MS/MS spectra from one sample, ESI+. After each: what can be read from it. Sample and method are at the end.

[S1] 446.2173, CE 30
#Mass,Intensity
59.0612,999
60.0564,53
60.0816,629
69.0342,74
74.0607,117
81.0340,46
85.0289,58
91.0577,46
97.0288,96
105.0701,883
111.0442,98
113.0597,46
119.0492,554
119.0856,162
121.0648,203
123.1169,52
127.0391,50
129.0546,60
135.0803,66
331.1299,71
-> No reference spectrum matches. No confident formula. Low-mass fragments fit 129.0546 C6H9O3+, 121.0648 C8H9O+, 119.0856 C9H11+, 111.0442 C6H7O2+, 105.0701 C8H9+, 97.0288 C5H5O2+, 85.0289 C4H5O2+, 74.0607 C3H8NO+, 69.0342 C4H5O+. The spectrum may be mixed. RT 2.3 min.

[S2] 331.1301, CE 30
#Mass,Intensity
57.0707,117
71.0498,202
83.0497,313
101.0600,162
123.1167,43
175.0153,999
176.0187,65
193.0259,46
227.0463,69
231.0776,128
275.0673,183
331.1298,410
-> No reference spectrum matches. No confident formula. Mass differences fit C4H8 to 275.0673. Low-mass fragments fit 101.0600 C5H9O2+, 83.0497 C5H7O+, 71.0498 C4H7O+. RT 2.3 min.

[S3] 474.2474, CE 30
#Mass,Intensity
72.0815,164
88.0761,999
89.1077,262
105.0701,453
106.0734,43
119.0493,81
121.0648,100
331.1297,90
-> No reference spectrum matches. No confident formula. Low-mass fragments fit 121.0648 C8H9O+, 105.0701 C8H9+, 89.1077 C4H13N2+, 88.0761 C4H10NO+, 72.0815 C4H10N+. RT 2.3 min.

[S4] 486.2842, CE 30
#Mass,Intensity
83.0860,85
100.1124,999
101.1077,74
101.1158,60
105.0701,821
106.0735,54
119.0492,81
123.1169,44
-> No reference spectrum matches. Candidate ion formulas, none certain: C22H41N5O5P+ (score 0.14, explains 86%). Low-mass fragments fit 105.0701 C8H9+, 101.1077 C5H13N2+, 100.1124 C6H14N+, 83.0860 C6H11+. RT 2.3 min.

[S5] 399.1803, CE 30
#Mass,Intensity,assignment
105.0701,999,C8H9+
106.0735,48,
119.0492,531,C8H7O+
119.0856,262,C9H11+
-> C23H27O6+; most likely C23H26O6 as [M+H]+. No structure assigned. Confidence 0.78. RT 2.3 min.

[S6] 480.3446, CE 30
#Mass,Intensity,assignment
69.0706,53,C5H9+
83.0862,60,C6H11+
86.0969,164,C5H12N+
95.0859,48,C7H11+
97.1015,58,C7H13+
104.1073,999,C5H14NO+
121.1011,42,C9H13+
123.1170,55,
124.9998,67,C2H6O4P+
181.0257,83,C5H10O5P+
184.0730,191,C5H15NO4P+
240.0992,73,C8H19NO5P+
339.2887,469,C21H39O3+ (C3H12NO3P lost)
340.2922,106,
480.3440,173,precursor
-> C24H51NO6P+; most likely C24H50NO6P as [M+H]+. No structure assigned. Class: Glycerophospholipids. Confidence 0.94. The spectrum may be mixed. RT 2.4 min.

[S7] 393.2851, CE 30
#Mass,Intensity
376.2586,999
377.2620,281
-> Ion formula probably C21H37N4O3+. RT 2.3 min.

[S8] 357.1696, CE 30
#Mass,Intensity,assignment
83.0496,84,C5H7O+
105.0701,999,C8H9+
106.0734,86,
119.0492,997,C8H7O+
120.0525,180,
-> C21H25O5+; most likely C21H24O5 as [M+H]+. No structure assigned. Confidence 0.71. RT 2.4 min.
Candidates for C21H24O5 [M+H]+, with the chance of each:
- Cc1ccc(C2OC(CO)C3OC(c4ccc(C)cc4)OCC3O2)cc1 (in silico) 12%
- not listed 88%

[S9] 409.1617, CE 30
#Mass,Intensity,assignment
83.0497,7,C5H7O+
119.0495,9,C8H7O+
123.1169,8,
154.0197,6,
289.1042,41,C14H18NaO5+ (C8H8O lost)
336.0650,5,
348.0266,5,
409.1626,999,precursor
-> Ion formula probably C22H26NaO6+. Confidence 0.81. RT 2.4 min.
Candidates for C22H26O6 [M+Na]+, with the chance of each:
- Cc1ccc(C2OC3COC(c4ccc(C)cc4)OC3C(C(O)CO)O2)cc1 20%
- not listed 80%

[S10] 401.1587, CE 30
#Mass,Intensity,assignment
69.0342,43,C4H5O+
105.0701,999,C8H9+
106.0735,100,
111.0443,65,C6H7O2+
119.0492,884,C8H7O+
119.0855,923,C9H11+
120.0525,83,
120.0889,81,
121.0648,67,C8H9O+
177.0880,55,
-> C22H25O7+; most likely C22H24O7 as [M+H]+. No structure assigned. Confidence 0.74. The spectrum may be mixed. RT 2.3 min.
Candidates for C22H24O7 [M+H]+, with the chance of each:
- Cc1ccc(C(=O)OC2OC3COC(c4ccc(C)cc4)OC3C(O)C2O)cc1 7%
- Cc1ccc(C2OC3COC(c4ccc(C=O)cc4)OC3C(C(O)CO)O2)cc1 (in silico) 6%
- not listed 87%

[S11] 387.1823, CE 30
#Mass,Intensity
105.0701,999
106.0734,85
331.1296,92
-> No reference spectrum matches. Candidate ion formulas, none certain: C20H24FN4O3+ (score 0.10, explains 71%); C18H28N4NaO2S+ (score 0.09, explains 78%). Low-mass fragments fit 105.0701 C8H9+. RT 2.3 min.

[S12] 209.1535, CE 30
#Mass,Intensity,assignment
53.0394,37,C4H5+ (C9H16O2 lost)
57.0707,130,C4H9+ (C9H12O2 lost)
69.0706,48,C5H9+ (C8H12O2 lost)
81.0704,47,C6H9+ (C7H12O2 lost)
83.0860,39,C6H11+ (C7H10O2 lost)
93.0703,37,C7H9+ (C6H12O2 lost)
95.0495,152,C6H7O+ (C7H14O lost)
95.0859,96,C7H11+ (C6H10O2 lost)
105.0450,35,
107.0857,80,C8H11+ (C5H10O2 lost)
109.0650,43,C7H9O+ (C6H12O lost)
109.1014,79,C8H13+ (C5H8O2 lost)
113.0598,53,C6H9O2+ (C7H12 lost)
121.1012,73,C9H13+ (C4H8O2 lost)
123.0805,43,C8H11O+ (C5H10O lost)
123.1167,76,
125.0960,36,C8H13O+ (C5H8O lost)
133.1012,43,C10H13+ (C3H8O2 lost)
135.1166,85,C10H15+ (C3H6O2 lost)
141.0002,344,
149.0959,48,C10H13O+ (C3H8O lost)
149.1323,85,C11H17+ (C2H4O2 lost)
151.1116,67,C10H15O+ (C3H6O lost)
153.0911,48,C9H13O2+ (C4H8 lost)
163.1479,37,C12H19+ (CH2O2 lost)
191.1424,52,
207.1739,64,
209.1533,999,precursor
-> C13H21O2+; most likely C13H20O2 as [M+H]+. No structure assigned. Confidence 0.84. RT 2.4 min.

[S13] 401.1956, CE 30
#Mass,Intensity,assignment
69.0342,48,C4H5O+
105.0701,999,C8H9+
106.0734,94,
119.0492,679,C8H7O+
119.0856,577,C9H11+
120.0526,69,
120.0889,55,
121.0648,116,C8H9O+
-> Tentatively CCc1ccc(C2OC3COC(c4ccc(C)cc4)OC3C(C(O)CO)O2)cc1 or a related isomer (C23H28O6, [M+H]+). Confidence 0.51. RT 2.4 min.
Candidates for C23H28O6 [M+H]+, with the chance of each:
- CCc1ccc(C2OC3COC(c4ccc(C)cc4)OC3C(C(O)CO)O2)cc1 18%
- CCc1ccc(C2OCC3OC(c4ccc(C)cc4)OC(C(O)CO)C3O2)cc1 13%
- Cc1ccc(C2OCC3OC(c4ccc(C)c(C)c4)OC(C(O)CO)C3O2)cc1 10%
- Cc1ccc(C2OC3COC(c4ccc(C)c(C)c4)OC3C(C(O)CO)O2)cc1 6%
- not listed 53%

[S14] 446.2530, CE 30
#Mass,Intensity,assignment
59.0612,875,
60.0816,598,
69.0342,65,C4H5O+
74.0607,45,
97.0288,70,C5H5O2+
105.0701,999,C8H9+
106.0735,62,
111.0443,62,C6H7O2+
119.0492,472,C8H7O+
119.0856,149,C9H11+
121.0648,149,C8H9O+
123.1169,65,
127.0390,69,C6H7O3+
129.0546,70,C6H9O3+
135.0803,60,C9H11O+
331.1301,60,
-> Ion formula probably C25H36NO6+. This spectrum alone may not be enough to confirm it. Confidence 0.65. RT 2.3 min.

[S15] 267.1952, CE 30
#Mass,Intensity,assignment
57.0343,85,C3H5O+
61.0292,49,C2H5O2+
69.0342,166,C4H5O+ (C12H22O2 lost)
83.0496,72,C5H7O+ (C11H20O2 lost)
85.0289,71,C4H5O2+ (C12H22O lost)
87.0445,53,C4H7O2+ (C12H20O lost)
91.0394,41,C3H7O3+ (C13H20 lost)
93.0702,65,C7H9+ (C9H18O3 lost)
95.0495,48,C6H7O+ (C10H20O2 lost)
111.0442,44,C6H7O2+ (C10H20O lost)
113.0598,71,C6H9O2+ (C10H18O lost)
119.0492,999,C8H7O+ (C8H20O2 lost)
120.0525,100,
121.0648,300,C8H9O+ (C8H18O2 lost)
-> C16H27O3+; most likely C16H26O3 as [M+H]+. No structure assigned. Confidence 0.78. The spectrum may be mixed. RT 2.4 min.

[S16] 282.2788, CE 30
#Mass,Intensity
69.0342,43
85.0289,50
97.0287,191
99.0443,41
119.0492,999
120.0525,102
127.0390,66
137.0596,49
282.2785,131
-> Ion formula probably C18H36NO+. RT 2.4 min.

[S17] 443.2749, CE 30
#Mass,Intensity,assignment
58.0659,61,C3H8N+
59.0612,999,C2H7N2+
74.0607,557,C3H8NO+
100.0759,128,C5H10NO+
105.0701,393,C8H9+
119.0492,149,C8H7O+
121.0649,86,C8H9O+
123.1168,234,
156.1379,144,C9H18NO+
274.1642,77,
396.2732,55,
443.2741,77,precursor
-> C22H39N2O7+; most likely C22H38N2O7 as [M+H]+. No structure assigned. A better scan would help confirm this. Confidence 0.72. RT 2.3 min.

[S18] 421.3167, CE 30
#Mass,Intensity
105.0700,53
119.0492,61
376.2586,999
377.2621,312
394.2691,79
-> Ion formula probably C23H41N4O3+. RT 2.3 min.

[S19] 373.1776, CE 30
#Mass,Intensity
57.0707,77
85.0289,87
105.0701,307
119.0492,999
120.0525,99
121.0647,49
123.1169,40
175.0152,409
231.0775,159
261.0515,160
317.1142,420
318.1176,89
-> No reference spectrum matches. No confident formula. Low-mass fragments fit 105.0701 C8H9+, 85.0289 C4H5O2+. RT 2.4 min.

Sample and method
Species: Cricetulus griseus
Mass spectrometer: Thermo Q Exactive Orbitrap
Study design: Lipidomics of Golgi membrane from Chinese hamster ovary cells to detect short acyl chain phosphatidylcholines. The finding suggests how short phosphatidic acid and diacylglycerol could be generated for COPI vesicle fission. Only one run is present, so there is no comparison.
Sample metadata: material: Golgi membrane from CHO cells; extract: acidified chloroform/methanol (1:2); Golgi membrane sample; chromatography: Reversed phase; ACQUITY BEH C8 column (2.1 × 100 mm, 1.7 µm)
Title: Analysis of short chain phosphatidylcholine (PC) on the Golgi membrane
